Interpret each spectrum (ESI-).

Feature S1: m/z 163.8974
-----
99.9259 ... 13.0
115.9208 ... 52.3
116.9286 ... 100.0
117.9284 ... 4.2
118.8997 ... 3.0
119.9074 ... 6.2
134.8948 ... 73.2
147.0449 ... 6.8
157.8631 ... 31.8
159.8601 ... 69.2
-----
Reads as inorganic or metal-containing ion. (p = 0.80). Retention time: 406 s. CE 57.

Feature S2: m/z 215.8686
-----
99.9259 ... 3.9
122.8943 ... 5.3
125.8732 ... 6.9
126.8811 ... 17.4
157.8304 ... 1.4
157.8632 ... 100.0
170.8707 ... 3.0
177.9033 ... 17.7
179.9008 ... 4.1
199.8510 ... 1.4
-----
Reads as inorganic or metal-containing ion. (p = 0.80). Retention time: 406 s. CE 57.

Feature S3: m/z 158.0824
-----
104.5078 ... 3.4
114.0923 ... 20.8 C6H12NO- loss of CO2
130.0879 ... 5.8 C6H12NO2- loss of CO
158.0824 ... 100.0 precursor
-----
Likely formula C7H13NO3 ([M-H]-, ion C7H12NO3-). Likely class: Carboxylic acids and derivatives. (p = 0.99). Retention time: 408 s. CE 57.
Structure candidates for C7H13NO3 [M-H]-, most likely first: 2-formamido-4-methylpentanoic acid, CC(C)CC(NC=O)C(=O)O, p=0.19; 2-formamido-3-methylpentanoic acid, CCC(C)C(NC=O)C(=O)O, p=0.10; 3-amino-5-methyl-2-oxohexanoic acid, CC(C)CC(N)C(=O)C(=O)O, p=0.09; 2-[formyl(methyl)amino]pentanoic acid, CCCC(C(=O)O)N(C)C=O, p=0.05; none of these, p=0.57

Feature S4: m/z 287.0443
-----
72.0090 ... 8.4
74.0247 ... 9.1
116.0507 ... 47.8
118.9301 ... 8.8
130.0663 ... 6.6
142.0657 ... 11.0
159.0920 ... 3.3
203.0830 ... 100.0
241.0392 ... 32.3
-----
Precursor loses CH2O2 to 241.0392. Candidate ion formulas, none certain: C11H12ClN2O5- (79% of fragment height). If C11H12ClN2O5-: peaks explained: 241.0392 C10H10ClN2O3-, 142.0657 C10H8N-, 130.0663 C9H8N-, 116.0507 C8H6N-, 74.0247 C2H4NO2-, 72.0090 C2H2NO2-. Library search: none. Retention time: 409 s. CE 57.

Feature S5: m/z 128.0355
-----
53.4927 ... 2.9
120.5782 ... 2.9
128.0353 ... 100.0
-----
Composition C5H6NO3-; not identified further. A better scan would help confirm this. Retention time: 410 s. CE 57.

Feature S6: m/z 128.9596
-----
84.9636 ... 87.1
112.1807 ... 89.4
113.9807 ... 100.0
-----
Reads as inorganic or metal-containing ion. A better scan would help confirm this. (p = 0.78). Retention time: 412 s. CE 57.

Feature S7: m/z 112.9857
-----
59.2284 ... 7.6
64.3152 ... 8.8
68.9958 ... 100.0 CF3- loss of CO2
70.6229 ... 7.3
98.0537 ... 7.8
-----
Likely Trifluoroacetic acid, O=C(O)C(F)(F)F (C2HF3O2, [M-H]-). Likely class: Carboxylic acids and derivatives. A better scan would help confirm this. (p = 0.76). Retention time: 413 s. CE 57.
Structure candidates for C2HF3O2 [M-H]-, most likely first: Trifluoroacetic acid, O=C(O)C(F)(F)F, p=0.76; none of these, p=0.24

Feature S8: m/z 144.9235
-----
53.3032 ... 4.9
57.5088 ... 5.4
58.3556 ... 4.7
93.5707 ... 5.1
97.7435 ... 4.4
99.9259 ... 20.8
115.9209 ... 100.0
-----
Reads as inorganic or metal-containing ion. (p = 0.80). Retention time: 414 s. CE 57.

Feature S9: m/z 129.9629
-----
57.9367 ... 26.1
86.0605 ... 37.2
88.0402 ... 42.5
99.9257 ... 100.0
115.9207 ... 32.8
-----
Reads as inorganic or metal-containing ion. (p = 0.80) The spectrum may be mixed. Retention time: 414 s. CE 57.

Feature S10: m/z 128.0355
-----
50.3616 ... 3.5
82.0299 ... 5.9 C4H4NO- loss of CH2O2
128.0354 ... 100.0 precursor
-----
Composition C5H6NO3-; not identified further. A better scan would help confirm this. (p = 0.98). Retention time: 415 s. CE 57.

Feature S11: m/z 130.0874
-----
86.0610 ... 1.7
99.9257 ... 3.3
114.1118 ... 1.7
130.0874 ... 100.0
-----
Best ion formula, uncertain: C6H12NO2-. Retention time: 417 s. CE 57.

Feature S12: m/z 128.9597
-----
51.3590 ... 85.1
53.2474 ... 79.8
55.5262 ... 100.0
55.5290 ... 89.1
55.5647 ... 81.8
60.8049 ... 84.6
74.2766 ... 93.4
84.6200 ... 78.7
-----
Reads as inorganic or metal-containing ion. A better scan would help confirm this. (p = 0.78). Retention time: 417 s. CE 57.

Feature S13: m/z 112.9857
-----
68.9958 ... 100.0 CF3- loss of CO2
74.6322 ... 2.7
91.4768 ... 2.7
95.6668 ... 3.2
95.7860 ... 3.4
97.9315 ... 2.8
-----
Likely Trifluoroacetic acid, O=C(O)C(F)(F)F (C2HF3O2, [M-H]-). Likely class: Carboxylic acids and derivatives. (p = 0.82). Retention time: 418 s. CE 57.
Structure candidates for C2HF3O2 [M-H]-, most likely first: Trifluoroacetic acid, O=C(O)C(F)(F)F, p=0.82; none of these, p=0.18

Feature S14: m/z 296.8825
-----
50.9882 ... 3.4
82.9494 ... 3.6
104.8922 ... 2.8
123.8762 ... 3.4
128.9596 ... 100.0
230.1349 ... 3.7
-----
Reads as inorganic or metal-containing ion. (p = 0.65). Retention time: 419 s. CE 57.

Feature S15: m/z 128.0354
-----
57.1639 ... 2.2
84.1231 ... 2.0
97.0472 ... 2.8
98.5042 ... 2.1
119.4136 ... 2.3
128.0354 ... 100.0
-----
Composition C5H6NO3-; not identified further. A better scan would help confirm this. Retention time: 421 s. CE 57.

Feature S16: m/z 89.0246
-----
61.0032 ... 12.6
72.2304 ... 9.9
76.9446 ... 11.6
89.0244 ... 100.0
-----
Best ion formula, uncertain: C3H5O3-. A better scan would help confirm this. Retention time: 421 s. CE 57.

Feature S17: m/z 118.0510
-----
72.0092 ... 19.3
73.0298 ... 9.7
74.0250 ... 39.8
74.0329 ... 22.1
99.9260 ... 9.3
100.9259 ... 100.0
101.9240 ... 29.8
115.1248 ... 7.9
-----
Formula: undetermined. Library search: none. The spectrum may be mixed. Retention time: 421 s. CE 57.

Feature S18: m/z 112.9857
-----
55.1675 ... 2.7
57.5782 ... 3.7
63.3956 ... 2.8
67.3235 ... 2.4
68.7407 ... 2.9
68.9958 ... 100.0 CF3- loss of CO2
71.6147 ... 2.4
85.5214 ... 2.5
97.9316 ... 7.4
112.9856 ... 3.8 precursor
-----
Likely Trifluoroacetic acid, O=C(O)C(F)(F)F (C2HF3O2, [M-H]-). Likely class: Carboxylic acids and derivatives. (p = 0.82). Retention time: 424 s. CE 57.
Structure candidates for C2HF3O2 [M-H]-, most likely first: Trifluoroacetic acid, O=C(O)C(F)(F)F, p=0.82; none of these, p=0.18

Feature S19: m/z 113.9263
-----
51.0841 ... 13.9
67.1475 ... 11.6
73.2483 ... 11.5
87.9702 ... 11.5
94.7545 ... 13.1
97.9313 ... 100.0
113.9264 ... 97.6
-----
Reads as inorganic or metal-containing ion. A better scan would help confirm this. (p = 0.78). Retention time: 424 s. CE 57.

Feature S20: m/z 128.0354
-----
52.1720 ... 1.9
82.0300 ... 3.6 C4H4NO- loss of CH2O2
128.0354 ... 100.0 precursor
-----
Composition C5H6NO3-; not identified further. A better scan would help confirm this. (p = 0.98). Retention time: 425 s. CE 57.

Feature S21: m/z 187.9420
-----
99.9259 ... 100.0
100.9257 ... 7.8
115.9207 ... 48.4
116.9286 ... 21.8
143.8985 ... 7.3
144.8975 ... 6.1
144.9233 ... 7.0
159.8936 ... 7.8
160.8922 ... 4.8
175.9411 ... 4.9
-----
Reads as inorganic or metal-containing ion. (p = 0.80). Retention time: 427 s. CE 57.

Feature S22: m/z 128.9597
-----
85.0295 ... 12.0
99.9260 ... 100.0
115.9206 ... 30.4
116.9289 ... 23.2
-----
Reads as inorganic or metal-containing ion. (p = 0.80). Retention time: 427 s. CE 57.

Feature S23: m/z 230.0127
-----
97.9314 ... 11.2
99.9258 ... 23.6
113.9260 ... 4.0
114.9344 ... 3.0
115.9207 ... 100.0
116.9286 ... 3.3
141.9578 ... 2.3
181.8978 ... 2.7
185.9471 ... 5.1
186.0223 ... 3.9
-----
Reads as inorganic or metal-containing ion. (p = 0.80). Retention time: 428 s. CE 57.

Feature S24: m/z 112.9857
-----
59.8836 ... 1.7
68.9958 ... 100.0 CF3- loss of CO2
88.8574 ... 1.9
97.9313 ... 9.4
112.9858 ... 3.3 precursor
-----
Likely Trifluoroacetic acid, O=C(O)C(F)(F)F (C2HF3O2, [M-H]-). Likely class: Carboxylic acids and derivatives. (p = 0.82). Retention time: 428 s. CE 57.
Structure candidates for C2HF3O2 [M-H]-, most likely first: Trifluoroacetic acid, O=C(O)C(F)(F)F, p=0.82; none of these, p=0.18

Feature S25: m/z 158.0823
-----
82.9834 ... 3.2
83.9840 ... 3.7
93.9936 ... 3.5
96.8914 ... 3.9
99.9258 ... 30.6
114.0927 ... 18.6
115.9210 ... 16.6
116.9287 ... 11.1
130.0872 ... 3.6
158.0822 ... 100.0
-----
Reads as inorganic or metal-containing ion. (p = 0.80). Retention time: 429 s. CE 57.

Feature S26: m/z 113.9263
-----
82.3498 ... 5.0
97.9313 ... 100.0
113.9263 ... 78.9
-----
Reads as inorganic or metal-containing ion. A better scan would help confirm this. (p = 0.78). Retention time: 429 s. CE 57.

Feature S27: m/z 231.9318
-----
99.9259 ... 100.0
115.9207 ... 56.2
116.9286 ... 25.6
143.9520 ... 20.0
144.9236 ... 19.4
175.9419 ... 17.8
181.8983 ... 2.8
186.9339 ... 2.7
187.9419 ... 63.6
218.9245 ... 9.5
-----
Reads as inorganic or metal-containing ion. (p = 0.80). Retention time: 430 s. CE 57.

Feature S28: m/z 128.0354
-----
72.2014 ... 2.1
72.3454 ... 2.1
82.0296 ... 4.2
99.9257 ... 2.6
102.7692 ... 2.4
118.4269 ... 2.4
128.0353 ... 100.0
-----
Composition C5H6NO3-; not identified further. A better scan would help confirm this. Retention time: 430 s. CE 57.

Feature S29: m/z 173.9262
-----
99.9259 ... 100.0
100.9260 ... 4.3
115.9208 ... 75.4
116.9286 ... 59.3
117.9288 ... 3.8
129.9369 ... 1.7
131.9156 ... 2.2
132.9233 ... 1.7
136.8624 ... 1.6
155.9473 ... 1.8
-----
Reads as metal adduct ion. (p = 0.86). Retention time: 433 s. CE 57.

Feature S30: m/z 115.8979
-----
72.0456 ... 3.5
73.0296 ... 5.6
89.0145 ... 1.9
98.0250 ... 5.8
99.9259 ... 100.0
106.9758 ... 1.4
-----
Formula: undetermined. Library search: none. The spectrum may be mixed. Retention time: 433 s. CE 57.

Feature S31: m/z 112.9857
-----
63.5523 ... 3.0
68.9958 ... 100.0 CF3- loss of CO2
80.7601 ... 3.3
88.1818 ... 3.1
92.4328 ... 3.7
97.9311 ... 17.1
-----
Likely Trifluoroacetic acid, O=C(O)C(F)(F)F (C2HF3O2, [M-H]-). Likely class: Carboxylic acids and derivatives. (p = 0.82). Retention time: 433 s. CE 57.
Structure candidates for C2HF3O2 [M-H]-, most likely first: Trifluoroacetic acid, O=C(O)C(F)(F)F, p=0.82; none of these, p=0.18

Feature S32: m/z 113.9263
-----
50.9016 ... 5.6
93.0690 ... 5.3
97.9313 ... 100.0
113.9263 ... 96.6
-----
Reads as inorganic or metal-containing ion. A better scan would help confirm this. (p = 0.78). Retention time: 434 s. CE 57.

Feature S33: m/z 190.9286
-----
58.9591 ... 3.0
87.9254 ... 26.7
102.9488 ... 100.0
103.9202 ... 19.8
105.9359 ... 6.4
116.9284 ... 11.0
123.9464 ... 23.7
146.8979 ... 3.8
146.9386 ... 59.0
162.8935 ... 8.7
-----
Reads as inorganic or metal-containing ion. (p = 0.80). Retention time: 434 s. CE 57.

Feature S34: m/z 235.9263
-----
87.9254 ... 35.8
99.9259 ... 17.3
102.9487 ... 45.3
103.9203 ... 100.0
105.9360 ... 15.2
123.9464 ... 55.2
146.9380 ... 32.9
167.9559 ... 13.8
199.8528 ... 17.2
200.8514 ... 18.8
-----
Reads as inorganic or metal-containing ion. (p = 0.80). Retention time: 435 s. CE 57.

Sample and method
Species named by the depositors: Eggerthella lenta
MS platform: Thermo Q Exactive HF hybrid Orbitrap
Sample: sample: R_c_TP4i_2; strain: c; time: 56; time point: TP4; chromatography: HILIC; ACQUITY UPLC BEH Amide (150 x 2.1mm,1.7um)
Data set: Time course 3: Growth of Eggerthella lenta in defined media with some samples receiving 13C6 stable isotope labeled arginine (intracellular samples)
